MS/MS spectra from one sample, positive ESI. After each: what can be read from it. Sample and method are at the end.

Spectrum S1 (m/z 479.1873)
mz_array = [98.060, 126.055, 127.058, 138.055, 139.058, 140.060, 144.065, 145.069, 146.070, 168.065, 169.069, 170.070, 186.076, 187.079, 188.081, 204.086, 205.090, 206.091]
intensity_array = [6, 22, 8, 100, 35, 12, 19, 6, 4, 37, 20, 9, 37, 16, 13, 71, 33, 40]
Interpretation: Likely (NAG)(NAM)-None, CC(=O)NC1C(OC2C(CO)OC(O)C(NC(C)=O)C2OC(C)C(=O)O)OC(CO)C(O)C1O or a close isomer (C19H32N2O13, [M+H-H2O]+). This scan alone may not settle the call. RT 105 s.
Peak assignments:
  98.060 C5H8NO+
  126.055 C6H8NO2+
  138.055 C7H8NO2+
  144.065 C6H10NO3+
  168.065 C8H10NO3+
  186.076 C8H12NO4+
  204.086 C8H14NO5+
Ranked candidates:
  (NAG)(NAM)-None, CC(=O)NC1C(OC2C(CO)OC(O)C(NC(C)=O)C2OC(C)C(=O)O)OC(CO)C(O)C1O as [M+H-H2O]+ 13%
  (NAG)(anNAM)-None, CC(=O)NC1C(OC2C3COC(O3)C(NC(C)=O)C2OC(C)C(=O)O)OC(CO)C(O)C1O as [M+H]+ 4%
  not listed 83%

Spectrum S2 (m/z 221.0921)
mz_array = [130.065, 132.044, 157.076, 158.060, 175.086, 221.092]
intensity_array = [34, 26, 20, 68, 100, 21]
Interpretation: [M+H]+ of C11H12N2O3; best candidate, uncertain: Oxindolylalanine, NC(CC1C(=O)Nc2ccccc21)C(=O)O. Likely class: Indoles and derivatives. RT 108 s.
Peak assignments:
  130.065 C9H8N+ (loss of C2H5NO3)
  132.044 C8H6NO+ (loss of C3H7NO2)
  157.076 C10H9N2+ (loss of CH2O2 + H2O)
  158.060 C10H8NO+ (loss of CH5NO2)
  175.086 C10H11N2O+ (loss of CH2O2)
  221.092 C11H13N2O3+ precursor
Ranked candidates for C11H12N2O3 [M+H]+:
  Oxindolylalanine, NC(CC1C(=O)Nc2ccccc21)C(=O)O 64%
  O=C(O)C1CC2c3ccccc3NOC2N1 4%
  2-(3-amino-2-oxo-3,4-dihydro-1H-quinolin-4-yl)acetic acid, NC1C(=O)Nc2ccccc2C1CC(=O)O 4%
  O=C(O)C1CC2(O)c3ccccc3NC2N1 3%
  not listed 25%

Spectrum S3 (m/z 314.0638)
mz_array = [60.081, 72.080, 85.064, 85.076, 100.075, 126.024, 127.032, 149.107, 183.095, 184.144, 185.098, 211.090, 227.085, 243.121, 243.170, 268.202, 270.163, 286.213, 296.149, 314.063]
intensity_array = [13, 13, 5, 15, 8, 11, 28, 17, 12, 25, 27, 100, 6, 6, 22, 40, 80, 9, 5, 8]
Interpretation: Ion formula probably C11H17KNO7+. This ion alone may not settle the call. RT 108 s.

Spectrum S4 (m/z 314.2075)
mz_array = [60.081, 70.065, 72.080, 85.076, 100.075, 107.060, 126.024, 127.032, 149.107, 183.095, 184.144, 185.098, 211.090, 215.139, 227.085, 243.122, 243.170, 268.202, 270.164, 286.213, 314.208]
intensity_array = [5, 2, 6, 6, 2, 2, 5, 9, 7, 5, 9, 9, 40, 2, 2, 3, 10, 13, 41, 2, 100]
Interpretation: Ion formula probably C15H28N3O4+. This spectrum alone may not be enough to confirm it. RT 108 s.

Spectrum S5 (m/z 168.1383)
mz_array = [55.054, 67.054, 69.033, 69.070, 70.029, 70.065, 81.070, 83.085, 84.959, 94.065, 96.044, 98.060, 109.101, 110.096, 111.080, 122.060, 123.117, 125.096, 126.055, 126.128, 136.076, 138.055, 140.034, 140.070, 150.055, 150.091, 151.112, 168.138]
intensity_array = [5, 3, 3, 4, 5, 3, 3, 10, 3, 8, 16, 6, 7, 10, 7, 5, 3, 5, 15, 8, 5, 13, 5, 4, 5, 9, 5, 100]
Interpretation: Likely formula C10H17NO ([M+H]+, ion C10H18NO+). RT 108 s.
Peak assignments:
  55.054 C4H7+
  67.054 C5H7+
  69.033 C4H5O+ (loss of C6H13N)
  69.070 C5H9+ (loss of C5H9NO)
  70.029 C3H4NO+ (loss of C7H14)
  70.065 C4H8N+ (loss of C6H10O)
  81.070 C6H9+ (loss of C4H9NO)
  83.085 C6H11+ (loss of C4H7NO)
  94.065 C6H8N+ (loss of C4H10O)
  96.044 C5H6NO+ (loss of C5H12)
  98.060 C5H8NO+ (loss of C5H10)
  109.101 C8H13+ (loss of C2H5NO)
  110.096 C7H12N+ (loss of C3H6O)
  111.080 C7H11O+ (loss of C3H7N)
  123.117 C9H15+ (loss of CH3NO)
  125.096 C8H13O+ (loss of C2H5N)
  126.128 C8H16N+ (loss of C2H2O)
  151.112 C10H15O+ (loss of NH3)
  168.138 C10H18NO+ precursor

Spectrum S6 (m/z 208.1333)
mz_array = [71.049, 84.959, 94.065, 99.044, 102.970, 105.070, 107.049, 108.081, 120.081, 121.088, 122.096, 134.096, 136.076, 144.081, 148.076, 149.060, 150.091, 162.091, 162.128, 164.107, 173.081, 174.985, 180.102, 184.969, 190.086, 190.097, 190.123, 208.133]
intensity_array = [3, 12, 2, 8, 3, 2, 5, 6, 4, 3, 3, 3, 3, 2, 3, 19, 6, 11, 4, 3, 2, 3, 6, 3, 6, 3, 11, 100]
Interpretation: Ion formula probably C12H18NO2+. RT 108 s.
Peak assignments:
  71.049 C4H7O+
  94.065 C6H8N+
  99.044 C5H7O2+
  105.070 C8H9+
  107.049 C7H7O+
  108.081 C7H10N+
  120.081 C8H10N+ (loss of C4H8O2)
  121.088 C8H11N+•
  122.096 C8H12N+ (loss of C4H6O2)
  134.096 C9H12N+ (loss of C3H6O2)
  136.076 C8H10NO+ (loss of C4H8O)
  144.081 C10H10N+ (loss of C2H8O2)
  148.076 C9H10NO+ (loss of C3H8O)
  149.060 C9H9O2+ (loss of C3H9N)
  150.091 C9H12NO+ (loss of C3H6O)
  162.091 C10H12NO+ (loss of C2H6O)
  162.128 C11H16N+ (loss of CH2O2)
  164.107 C10H14NO+ (loss of C2H4O)
  180.102 C10H14NO2+ (loss of C2H4)
  190.123 C12H16NO+ (loss of H2O)
  208.133 C12H18NO2+ precursor

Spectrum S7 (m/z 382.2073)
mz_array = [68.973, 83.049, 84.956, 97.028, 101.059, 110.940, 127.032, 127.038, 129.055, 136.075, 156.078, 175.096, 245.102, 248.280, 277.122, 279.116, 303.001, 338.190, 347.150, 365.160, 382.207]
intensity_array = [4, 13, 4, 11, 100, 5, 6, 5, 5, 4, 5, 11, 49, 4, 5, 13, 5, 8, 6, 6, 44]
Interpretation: Small ions: 101.059 C5H9O2+, 97.028 C5H5O2+, 83.049 C5H7O+. Candidate ion formulas, none certain: C16H32NO9+ (46% of fragment height). RT 109 s.

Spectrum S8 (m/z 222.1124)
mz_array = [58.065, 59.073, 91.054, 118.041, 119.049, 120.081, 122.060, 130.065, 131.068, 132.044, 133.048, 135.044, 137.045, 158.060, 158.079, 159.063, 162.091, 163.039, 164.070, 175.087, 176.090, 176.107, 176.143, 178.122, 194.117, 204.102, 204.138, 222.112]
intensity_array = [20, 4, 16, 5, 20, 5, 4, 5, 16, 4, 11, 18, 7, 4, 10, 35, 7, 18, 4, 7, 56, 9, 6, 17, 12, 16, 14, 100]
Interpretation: Ion formula probably C12H16NO3+. RT 110 s.

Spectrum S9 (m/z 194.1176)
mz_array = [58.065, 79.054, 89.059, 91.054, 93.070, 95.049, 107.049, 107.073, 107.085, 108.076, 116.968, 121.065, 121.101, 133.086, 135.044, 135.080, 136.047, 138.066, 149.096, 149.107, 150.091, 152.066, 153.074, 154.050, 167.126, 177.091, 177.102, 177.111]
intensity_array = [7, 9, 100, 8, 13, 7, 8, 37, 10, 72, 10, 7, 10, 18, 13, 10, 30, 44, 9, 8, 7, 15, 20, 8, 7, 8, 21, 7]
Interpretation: Likely formula C11H15NO2 ([M+H]+, ion C11H16NO2+). RT 111 s.

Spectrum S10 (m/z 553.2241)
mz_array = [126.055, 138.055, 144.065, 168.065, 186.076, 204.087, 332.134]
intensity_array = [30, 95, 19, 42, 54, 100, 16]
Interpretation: Tentatively beta-GalpNAc-(1->4)-[alpha-Fucp-(1->3)]-GlcpNAc, CC(=O)NC1C(OC2C(CO)OC(O)C(NC(C)=O)C2OC2OC(C)C(O)C(O)C2O)OC(CO)C(O)C1O or a related isomer (C22H38N2O15, [M+H-H2O]+). Likely class: Organooxygen compounds. RT 112 s.
Peak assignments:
  126.055 C6H8NO2+
  138.055 C7H8NO2+
  144.065 C6H10NO3+
  168.065 C8H10NO3+
  186.076 C8H12NO4+
  204.087 C8H14NO5+
  332.134 C14H22NO8+

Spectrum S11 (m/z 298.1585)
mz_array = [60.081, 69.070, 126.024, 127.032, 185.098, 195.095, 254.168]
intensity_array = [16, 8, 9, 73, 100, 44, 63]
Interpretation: Ion formula probably C14H24N3O2S+. Likely class: Carboxylic acids and derivatives. RT 112 s.
Peak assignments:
  60.081 C3H10N+
  69.070 C5H9+
  127.032 C5H7N2S+
  195.095 C10H15N2S+
  254.168 C13H24N3S+ (loss of CO2)

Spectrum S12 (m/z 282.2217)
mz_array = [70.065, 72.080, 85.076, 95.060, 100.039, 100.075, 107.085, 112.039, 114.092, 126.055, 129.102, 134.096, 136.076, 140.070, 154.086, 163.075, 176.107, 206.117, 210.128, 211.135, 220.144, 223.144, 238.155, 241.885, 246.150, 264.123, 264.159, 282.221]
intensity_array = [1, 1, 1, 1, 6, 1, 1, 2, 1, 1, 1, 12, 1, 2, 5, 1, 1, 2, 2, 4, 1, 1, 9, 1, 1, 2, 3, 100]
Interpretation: Ion formula probably C20H28N+. This scan alone may not settle the call. RT 113 s.

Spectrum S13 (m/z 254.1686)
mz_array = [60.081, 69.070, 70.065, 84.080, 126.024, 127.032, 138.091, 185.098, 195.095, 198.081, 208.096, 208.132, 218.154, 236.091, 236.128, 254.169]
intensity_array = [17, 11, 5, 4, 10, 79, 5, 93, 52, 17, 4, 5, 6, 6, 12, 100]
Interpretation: Mass differences fit C3H9N to 195.095. Candidate ion formulas, none certain: C13H24N3S+ (59% of fragment height). If right, neutral C13H23N3S, [M+H]+. If C13H24N3S+: fragment formulas: 195.095 C10H15N2S+, 127.032 C5H7N2S+, 84.080 C5H10N+, 70.065 C4H8N+, 69.070 C5H9+, 60.081 C3H10N+. RT 114 s.

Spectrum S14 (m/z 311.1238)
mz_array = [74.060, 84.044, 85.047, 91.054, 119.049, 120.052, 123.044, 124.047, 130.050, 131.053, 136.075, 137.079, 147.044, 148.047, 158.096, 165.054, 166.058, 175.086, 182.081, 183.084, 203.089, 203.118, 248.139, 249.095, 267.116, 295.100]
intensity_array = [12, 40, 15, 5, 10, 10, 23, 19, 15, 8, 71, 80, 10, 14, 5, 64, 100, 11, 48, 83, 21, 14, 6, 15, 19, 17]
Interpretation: Likely Glutamyltyrosine, NC(CCC(=O)NC(Cc1ccc(O)cc1)C(=O)O)C(=O)O or a close isomer (C14H18N2O6, [M+H]+). Likely class: Carboxylic acids and derivatives. RT 114 s.
Peak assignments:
  74.060 C3H8NO+
  84.044 C4H6NO+
  91.054 C7H7+
  119.049 C8H7O+
  123.044 C7H7O2+
  130.050 C5H8NO3+
  136.075 C8H10NO+
  147.044 C9H7O2+
  158.096 C11H12N+
  165.054 C9H9O3+
  175.086 C10H11N2O+
  182.081 C9H12NO3+
  203.118 C12H15N2O+
Ranked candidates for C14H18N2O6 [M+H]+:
  Glutamyltyrosine, NC(CCC(=O)NC(Cc1ccc(O)cc1)C(=O)O)C(=O)O 30%
  not listed 70%

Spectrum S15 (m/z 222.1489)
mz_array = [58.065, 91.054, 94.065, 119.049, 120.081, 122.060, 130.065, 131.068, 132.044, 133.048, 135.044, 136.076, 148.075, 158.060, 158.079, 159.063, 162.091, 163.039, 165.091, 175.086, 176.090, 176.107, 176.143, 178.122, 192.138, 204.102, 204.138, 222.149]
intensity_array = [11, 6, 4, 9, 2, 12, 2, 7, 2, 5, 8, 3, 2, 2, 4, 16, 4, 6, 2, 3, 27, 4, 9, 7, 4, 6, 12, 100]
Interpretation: Ion formula probably C13H20NO2+. RT 114 s.
Peak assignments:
  58.065 C3H8N+
  91.054 C7H7+
  94.065 C6H8N+
  119.049 C8H7O+
  120.081 C8H10N+
  122.060 C7H8NO+
  135.044 C8H7O2+ (loss of C5H13N)
  136.076 C8H10NO+ (loss of C5H10O)
  148.075 C9H10NO+ (loss of C4H10O)
  162.091 C10H12NO+ (loss of C3H8O)
  165.091 C10H13O2+ (loss of C3H7N)
  176.107 C11H14NO+ (loss of C2H6O)
  176.143 C12H18N+ (loss of CH2O2)
  178.122 C11H16NO+ (loss of C2H4O)
  192.138 C12H18NO+ (loss of CH2O)
  204.138 C13H18NO+ (loss of H2O)
  222.149 C13H20NO2+ precursor

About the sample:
Acquired on: Orbitrap Fusion Lumos
Method: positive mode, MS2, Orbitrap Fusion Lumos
Material: algal extract
Data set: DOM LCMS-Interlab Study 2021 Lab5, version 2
